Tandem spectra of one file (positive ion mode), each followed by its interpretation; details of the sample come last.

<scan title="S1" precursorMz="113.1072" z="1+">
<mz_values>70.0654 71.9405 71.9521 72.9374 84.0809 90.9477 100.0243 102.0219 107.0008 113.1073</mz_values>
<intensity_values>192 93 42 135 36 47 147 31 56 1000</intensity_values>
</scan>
C6H13N2+; most likely C6H12N2 as [M+H]+. No structure assigned. tR 0.2 min.

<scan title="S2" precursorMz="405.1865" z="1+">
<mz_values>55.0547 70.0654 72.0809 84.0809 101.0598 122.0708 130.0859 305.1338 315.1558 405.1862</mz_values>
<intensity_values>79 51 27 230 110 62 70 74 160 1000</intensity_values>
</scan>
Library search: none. Formula: undetermined. By mass alone: 122.0708 C6H8N3+, 101.0598 C5H9O2+, 84.0809 C5H10N+, 72.0809 C4H10N+, 70.0654 C4H8N+, 55.0547 C4H7+. Often a marker: 84.0809 (lysine or pipecolate immonium), 70.0654 (proline immonium); isomers are possible. tR 0.3 min.

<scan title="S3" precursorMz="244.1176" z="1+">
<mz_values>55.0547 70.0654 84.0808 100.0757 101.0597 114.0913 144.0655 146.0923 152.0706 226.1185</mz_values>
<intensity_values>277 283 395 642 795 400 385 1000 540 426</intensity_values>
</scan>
C11H18NO5+; most likely C11H17NO5 as [M+H]+. No structure assigned. Estimated probability 0.81. tR 0.3 min.
Assigned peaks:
- m/z 55.0547 C4H7+ loss of C7H11NO5
- m/z 70.0654 C4H8N+ loss of C7H10O5
- m/z 84.0808 C5H10N+ loss of C6H8O5
- m/z 100.0757 C5H10NO+ loss of C6H8O4
- m/z 101.0597 C5H9O2+ loss of C6H9NO3
- m/z 114.0913 C6H12NO+ loss of C5H6O4
- m/z 144.0655 C6H10NO3+ loss of C5H8O2
- m/z 152.0706 C8H10NO2+ loss of C3H8O3
Chance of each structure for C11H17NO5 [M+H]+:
- 32% 2-(cyclobutanecarbonylamino)hexanedioic acid, O=C(O)CCCC(NC(=O)C1CCC1)C(=O)O
- 6% 2-(3-methylbut-2-enoylamino)hexanedioic acid, CC(C)=CC(=O)NC(CCCC(=O)O)C(=O)O
- 62% none of these

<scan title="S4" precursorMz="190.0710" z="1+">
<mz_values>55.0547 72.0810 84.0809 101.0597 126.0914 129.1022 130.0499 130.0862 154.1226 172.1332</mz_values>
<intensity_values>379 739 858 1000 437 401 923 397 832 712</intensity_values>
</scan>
[M+H]+ of C7H11NO5; a weak lead is N-acetyl-dl-glutamic acid, CC(=O)NC(CCC(=O)O)C(=O)O or something close to it. Estimated probability 0.60. tR 0.4 min.
Assigned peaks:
- m/z 55.0547 C4H7+ loss of C3H5NO5
- m/z 72.0810 C4H10N+ loss of C3H2O5
- m/z 84.0809 C5H10N+ loss of C2H2O5
- m/z 101.0597 C5H9O2+ loss of C2H3NO3
- m/z 130.0499 C5H8NO3+ loss of C2H4O2
Chance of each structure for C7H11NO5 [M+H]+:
- 46% N-acetyl-dl-glutamic acid, CC(=O)NC(CCC(=O)O)C(=O)O
- 54% none of these

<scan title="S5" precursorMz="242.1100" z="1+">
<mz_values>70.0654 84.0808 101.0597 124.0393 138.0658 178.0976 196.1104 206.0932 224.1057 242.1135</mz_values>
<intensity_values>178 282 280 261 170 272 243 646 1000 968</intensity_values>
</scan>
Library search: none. Formula: undetermined. By mass alone: 101.0597 C5H9O2+, 84.0808 C5H10N+, 70.0654 C4H8N+. Often a marker: 84.0808 (lysine or pipecolate immonium), 70.0654 (proline immonium); isomers are possible. tR 0.4 min.

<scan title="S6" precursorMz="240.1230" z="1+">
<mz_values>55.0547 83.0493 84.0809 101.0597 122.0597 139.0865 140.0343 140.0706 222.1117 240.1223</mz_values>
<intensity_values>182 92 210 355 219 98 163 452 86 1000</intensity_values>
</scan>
C12H18NO4+; most likely C12H17NO4 as [M+H]+. No structure assigned. A better scan would help confirm this. Estimated probability 0.75. tR 0.4 min.
Assigned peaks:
- m/z 55.0547 C4H7+ loss of C8H11NO4
- m/z 83.0493 C5H7O+ loss of C7H11NO3
- m/z 84.0809 C5H10N+ loss of C7H8O4
- m/z 101.0597 C5H9O2+ loss of C7H9NO2
- m/z 122.0597 C7H8NO+ loss of C5H10O3
- m/z 140.0343 C6H6NO3+ loss of C6H12O
- m/z 140.0706 C7H10NO2+ loss of C5H8O2
- m/z 222.1117 C12H16NO3+ loss of H2O
- m/z 240.1223 precursor

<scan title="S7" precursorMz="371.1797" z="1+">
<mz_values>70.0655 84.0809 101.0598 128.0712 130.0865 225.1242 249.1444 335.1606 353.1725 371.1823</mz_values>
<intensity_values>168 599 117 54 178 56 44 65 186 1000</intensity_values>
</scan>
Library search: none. Formula: undetermined. Precursor loses 2 H2O to 335.1606. By mass alone: 130.0865 C6H12NO2+, 128.0712 C6H10NO2+, 101.0598 C5H9O2+, 84.0809 C5H10N+, 70.0655 C4H8N+. Often a marker: 84.0809 (lysine or pipecolate immonium), 70.0655 (proline immonium); isomers are possible. tR 0.4 min.

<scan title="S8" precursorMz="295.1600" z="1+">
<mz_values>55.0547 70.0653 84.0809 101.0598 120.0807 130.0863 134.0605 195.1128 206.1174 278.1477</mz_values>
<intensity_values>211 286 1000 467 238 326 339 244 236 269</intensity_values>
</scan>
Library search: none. Formula: undetermined. By mass alone: 130.0863 C6H12NO2+, 120.0807 C8H10N+, 84.0809 C5H10N+, 70.0653 C4H8N+, 55.0547 C4H7+. Often a marker: 120.0807 (phenylalanine immonium), 84.0809 (lysine or pipecolate immonium), 70.0653 (proline immonium); isomers are possible. tR 0.4 min.

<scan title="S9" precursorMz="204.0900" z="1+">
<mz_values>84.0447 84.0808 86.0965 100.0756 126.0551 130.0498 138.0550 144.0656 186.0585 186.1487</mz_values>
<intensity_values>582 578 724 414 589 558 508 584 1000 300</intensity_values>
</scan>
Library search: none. Formula: undetermined. By mass alone: 138.0550 C7H8NO2+, 100.0756 C5H10NO+, 86.0965 C5H12N+, 84.0808 C5H10N+, 84.0447 C4H6NO+. Often a marker: 86.0965 (leucine or isoleucine immonium), 84.0808 (lysine or pipecolate immonium), 84.0447 (glutamate or glutamine fragment); isomers are possible. tR 0.4 min.

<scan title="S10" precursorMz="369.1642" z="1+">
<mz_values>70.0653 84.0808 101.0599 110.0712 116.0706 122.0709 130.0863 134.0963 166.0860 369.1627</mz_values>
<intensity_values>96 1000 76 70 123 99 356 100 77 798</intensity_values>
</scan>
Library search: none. Formula: undetermined. By mass alone: 134.0963 C9H12N+, 130.0863 C6H12NO2+, 122.0709 C6H8N3+, 116.0706 C5H10NO2+, 110.0712 C5H8N3+, 101.0599 C5H9O2+, 84.0808 C5H10N+, 70.0653 C4H8N+. Often a marker: 84.0808 (lysine or pipecolate immonium); isomers are possible. tR 0.5 min.

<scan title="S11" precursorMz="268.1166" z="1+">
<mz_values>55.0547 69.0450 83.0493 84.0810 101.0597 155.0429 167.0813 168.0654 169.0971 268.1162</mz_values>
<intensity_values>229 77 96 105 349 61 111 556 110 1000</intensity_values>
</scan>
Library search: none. Tentative formulas, best first: C13H18NO5+, score 0.84. Top candidate: [M+H]+ of C13H17NO5. Under C13H18NO5+: fragment formulas: 168.0654 C8H10NO3+, 101.0597 C5H9O2+, 84.0810 C5H10N+, 83.0493 C5H7O+, 55.0547 C4H7+. tR 0.5 min.

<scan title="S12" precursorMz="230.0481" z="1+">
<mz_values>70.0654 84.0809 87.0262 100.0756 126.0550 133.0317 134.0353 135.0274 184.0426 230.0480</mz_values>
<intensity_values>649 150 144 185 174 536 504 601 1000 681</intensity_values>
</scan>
Best ion formula, uncertain: C9H12NO4S+. Estimated probability 0.77. tR 0.6 min.
Assigned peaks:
- m/z 70.0654 C4H8N+ loss of C5H4O4S
- m/z 84.0809 C5H10N+ loss of C4H2O4S
- m/z 87.0262 C4H7S+ loss of C5H5NO4
- m/z 100.0756 C5H10NO+ loss of C4H2O3S
- m/z 126.0550 C6H8NO2+ loss of C3H4O2S
- m/z 133.0317 C5H9O2S+ loss of C4H3NO2
- m/z 134.0353 C8H6O2+•
- m/z 184.0426 C8H10NO2S+ loss of CH2O2
- m/z 230.0480 precursor

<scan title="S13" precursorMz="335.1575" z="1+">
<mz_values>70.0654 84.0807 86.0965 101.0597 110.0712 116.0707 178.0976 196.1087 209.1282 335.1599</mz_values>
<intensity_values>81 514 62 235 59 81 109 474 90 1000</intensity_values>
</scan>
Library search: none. Formula: undetermined. By mass alone: 116.0707 C5H10NO2+, 110.0712 C5H8N3+, 101.0597 C5H9O2+, 86.0965 C5H12N+, 84.0807 C5H10N+, 70.0654 C4H8N+. Often a marker: 84.0807 (lysine or pipecolate immonium), 70.0654 (proline immonium); isomers are possible. tR 0.6 min.

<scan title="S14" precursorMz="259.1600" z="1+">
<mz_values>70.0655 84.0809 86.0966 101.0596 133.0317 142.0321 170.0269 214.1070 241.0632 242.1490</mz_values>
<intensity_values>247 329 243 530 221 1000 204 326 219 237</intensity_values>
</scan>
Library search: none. Formula: undetermined. By mass alone: 86.0966 C5H12N+, 84.0809 C5H10N+, 70.0655 C4H8N+. Often a marker: 86.0966 (leucine or isoleucine immonium), 84.0809 (lysine or pipecolate immonium), 70.0655 (proline immonium); isomers are possible. tR 0.6 min.

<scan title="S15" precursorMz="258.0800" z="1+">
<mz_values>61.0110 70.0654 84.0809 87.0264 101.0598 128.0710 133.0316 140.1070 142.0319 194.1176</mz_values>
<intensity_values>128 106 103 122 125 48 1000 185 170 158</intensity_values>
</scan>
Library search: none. Tentative formulas, best first: C11H16NO4S+, score 0.25. By mass alone: 140.1070 C8H14NO+, 101.0598 C5H9O2+, 84.0809 C5H10N+, 70.0654 C4H8N+. tR 0.6 min.

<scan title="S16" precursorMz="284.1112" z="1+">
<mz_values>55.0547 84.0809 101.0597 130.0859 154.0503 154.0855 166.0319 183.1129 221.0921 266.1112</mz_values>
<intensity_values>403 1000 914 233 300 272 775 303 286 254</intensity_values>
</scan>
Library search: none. Formula: undetermined. By mass alone: 101.0597 C5H9O2+, 84.0809 C5H10N+, 55.0547 C4H7+. Often a marker: 84.0809 (lysine or pipecolate immonium); isomers are possible. tR 0.7 min.

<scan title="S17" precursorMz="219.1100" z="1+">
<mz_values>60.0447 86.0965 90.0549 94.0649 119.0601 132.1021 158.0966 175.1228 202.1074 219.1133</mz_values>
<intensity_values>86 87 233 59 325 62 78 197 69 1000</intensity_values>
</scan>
C12H15N2O2+; most likely C12H14N2O2 as [M+H]+. No structure assigned. Estimated probability 0.86. tR 0.7 min.
Assigned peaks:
- m/z 60.0447 C2H6NO+ loss of C10H9NO
- m/z 90.0549 C3H8NO2+ loss of C9H7N
- m/z 94.0649 C6H8N+ loss of C6H7NO2
- m/z 119.0601 C7H7N2+ loss of C5H8O2
- m/z 158.0966 C11H12N+ loss of CH3NO2
- m/z 175.1228 C11H15N2+ loss of CO2
- m/z 219.1133 precursor

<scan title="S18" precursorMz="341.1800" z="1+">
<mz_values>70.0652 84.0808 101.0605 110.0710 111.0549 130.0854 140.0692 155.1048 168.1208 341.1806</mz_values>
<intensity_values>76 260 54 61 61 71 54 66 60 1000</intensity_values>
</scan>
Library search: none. Formula: undetermined. By mass alone: 111.0549 C5H7N2O+, 110.0710 C5H8N3+, 101.0605 C5H9O2+, 84.0808 C5H10N+, 70.0652 C4H8N+. Often a marker: 110.0710 (histidine immonium), 84.0808 (lysine or pipecolate immonium), 70.0652 (proline immonium); isomers are possible. tR 0.7 min.

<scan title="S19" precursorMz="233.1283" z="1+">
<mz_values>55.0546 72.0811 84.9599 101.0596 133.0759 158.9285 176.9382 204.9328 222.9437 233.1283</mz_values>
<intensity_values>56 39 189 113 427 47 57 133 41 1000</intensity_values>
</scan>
C13H17N2O2+; most likely C13H16N2O2 as [M+H]+. No structure assigned. A better scan would help confirm this. Estimated probability 0.70. tR 0.7 min.
Assigned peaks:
- m/z 55.0546 C4H7+ loss of C9H10N2O2
- m/z 72.0811 C4H10N+ loss of C9H7NO2
- m/z 101.0596 C5H9O2+ loss of C8H8N2
- m/z 133.0759 C8H9N2+ loss of C5H8O2
- m/z 233.1283 precursor

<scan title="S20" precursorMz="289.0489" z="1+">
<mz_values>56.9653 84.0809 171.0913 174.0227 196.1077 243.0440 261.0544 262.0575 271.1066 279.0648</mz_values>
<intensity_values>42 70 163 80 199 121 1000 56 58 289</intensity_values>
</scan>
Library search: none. Tentative formulas, best first: C12H15Cl2N2O2+, score 0.33; C10H13N2O6S+, score 0.12. Precursor loses CO to 261.0544, CH2O2 to 243.0440. By mass alone: 84.0809 C5H10N+. tR 0.9 min.

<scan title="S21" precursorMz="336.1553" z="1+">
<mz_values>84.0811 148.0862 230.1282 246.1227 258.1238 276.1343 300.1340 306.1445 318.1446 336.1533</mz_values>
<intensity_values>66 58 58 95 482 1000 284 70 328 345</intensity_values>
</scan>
C16H22N3O5+; most likely C16H21N3O5 as [M+H]+. No structure assigned. A better scan would help confirm this. Estimated probability 0.86. tR 1.1 min.
Assigned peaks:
- m/z 84.0811 C5H10N+
- m/z 148.0862 C8H10N3+ loss of C8H12O5
- m/z 230.1282 C13H16N3O+ loss of C3H6O4
- m/z 246.1227 C13H16N3O2+ loss of C3H6O3
- m/z 258.1238 C14H16N3O2+ loss of C2H6O3
- m/z 276.1343 C14H18N3O3+ loss of C2H4O2
- m/z 300.1340 C16H18N3O3+ loss of 2 H2O
- m/z 306.1445 C15H20N3O4+ loss of CH2O
- m/z 318.1446 C16H20N3O4+ loss of H2O
- m/z 336.1533 precursor

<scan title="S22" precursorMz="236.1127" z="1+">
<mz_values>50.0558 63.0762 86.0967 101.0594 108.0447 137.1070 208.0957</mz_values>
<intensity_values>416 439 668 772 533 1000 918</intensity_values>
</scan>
Best ion formula, uncertain: C9H18NO6+. A better scan would help confirm this. tR 1.3 min.

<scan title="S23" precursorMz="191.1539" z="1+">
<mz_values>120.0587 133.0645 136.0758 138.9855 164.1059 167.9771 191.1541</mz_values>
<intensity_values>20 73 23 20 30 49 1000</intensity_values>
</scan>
Best ion formula, uncertain: C12H19N2+. tR 2.0 min.

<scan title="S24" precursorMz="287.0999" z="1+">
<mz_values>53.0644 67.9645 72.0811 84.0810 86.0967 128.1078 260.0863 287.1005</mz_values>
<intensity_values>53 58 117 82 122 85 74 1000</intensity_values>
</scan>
Best ion formula, uncertain: C13H16N2NaO4+. This ion alone may not settle the call. Estimated probability 0.78. tR 2.1 min.
Assigned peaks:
- m/z 72.0811 C4H10N+
- m/z 84.0810 C5H10N+
- m/z 86.0967 C5H12N+
- m/z 128.1078 C7H14NO+ loss of C6H2NNaO3
- m/z 287.1005 precursor

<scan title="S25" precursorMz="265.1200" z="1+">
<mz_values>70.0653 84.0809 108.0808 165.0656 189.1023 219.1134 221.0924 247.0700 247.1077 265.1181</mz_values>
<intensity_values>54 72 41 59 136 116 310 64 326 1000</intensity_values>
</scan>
Best ion formula, uncertain: C13H17N2O4+. Estimated probability 0.79. tR 2.1 min.
Assigned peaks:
- m/z 70.0653 C4H8N+ loss of C9H9NO4
- m/z 84.0809 C5H10N+ loss of C8H7NO4
- m/z 108.0808 C7H10N+ loss of C6H7NO4
- m/z 165.0656 C8H9N2O2+ loss of C5H8O2
- m/z 189.1023 C11H13N2O+ loss of C2H4O3
- m/z 219.1134 C12H15N2O2+ loss of CH2O2
- m/z 221.0924 C11H13N2O3+ loss of C2H4O
- m/z 247.1077 C13H15N2O3+ loss of H2O
- m/z 265.1181 precursor

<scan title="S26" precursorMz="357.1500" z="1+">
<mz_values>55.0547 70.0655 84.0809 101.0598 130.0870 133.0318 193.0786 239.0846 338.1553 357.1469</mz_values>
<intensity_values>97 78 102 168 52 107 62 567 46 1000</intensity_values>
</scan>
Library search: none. Tentative formulas, best first: C13H29N2O5S2+, score 0.11. By mass alone: 130.0870 C6H12NO2+, 101.0598 C5H9O2+, 84.0809 C5H10N+, 70.0655 C4H8N+, 55.0547 C4H7+. Often a marker: 84.0809 (lysine or pipecolate immonium); isomers are possible. tR 2.2 min.

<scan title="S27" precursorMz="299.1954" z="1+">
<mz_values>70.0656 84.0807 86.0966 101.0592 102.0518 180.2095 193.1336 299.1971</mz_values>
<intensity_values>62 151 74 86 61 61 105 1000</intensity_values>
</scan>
Best ion formula, uncertain: C15H27N2O4+. This ion alone may not settle the call. Estimated probability 0.79. tR 2.2 min.
Assigned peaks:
- m/z 70.0656 C4H8N+
- m/z 84.0807 C5H10N+
- m/z 86.0966 C5H12N+
- m/z 101.0592 C5H9O2+ loss of C10H18N2O2
- m/z 193.1336 C11H17N2O+ loss of C4H10O3
- m/z 299.1971 precursor

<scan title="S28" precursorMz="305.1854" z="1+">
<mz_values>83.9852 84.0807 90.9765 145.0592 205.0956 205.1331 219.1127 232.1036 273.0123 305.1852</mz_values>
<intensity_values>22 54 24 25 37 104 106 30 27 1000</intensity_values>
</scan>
C17H25N2O3+; most likely C17H24N2O3 as [M+H]+. No structure assigned. Estimated probability 0.80. tR 2.3 min.
Assigned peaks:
- m/z 84.0807 C5H10N+
- m/z 205.1331 C12H17N2O+ loss of C5H8O2
- m/z 219.1127 C12H15N2O2+ loss of C5H10O
- m/z 305.1852 precursor

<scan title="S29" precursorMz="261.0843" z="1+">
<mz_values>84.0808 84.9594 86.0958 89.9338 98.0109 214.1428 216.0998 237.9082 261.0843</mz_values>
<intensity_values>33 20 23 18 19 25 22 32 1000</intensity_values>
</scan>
Composition C11H14N2NaO4+; not identified further. This ion alone may not settle the call. tR 2.3 min.

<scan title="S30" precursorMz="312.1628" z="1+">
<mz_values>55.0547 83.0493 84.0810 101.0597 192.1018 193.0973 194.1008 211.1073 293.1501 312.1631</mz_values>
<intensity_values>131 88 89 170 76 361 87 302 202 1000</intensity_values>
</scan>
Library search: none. Formula: undetermined. By mass alone: 101.0597 C5H9O2+, 84.0810 C5H10N+, 83.0493 C5H7O+, 55.0547 C4H7+. Often a marker: 84.0810 (lysine or pipecolate immonium); isomers are possible. tR 2.3 min.

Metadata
Sample origin: Rattus norvegicus
Instrument: Q Exactive
Preparation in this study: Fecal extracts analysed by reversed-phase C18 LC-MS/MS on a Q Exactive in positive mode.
Material: feces
Treatment: prebiotic diet
Project: ONR Primary - Rat - fecal
Tags: ONR, Stool, metabolomics, sleep, GNPS
Repository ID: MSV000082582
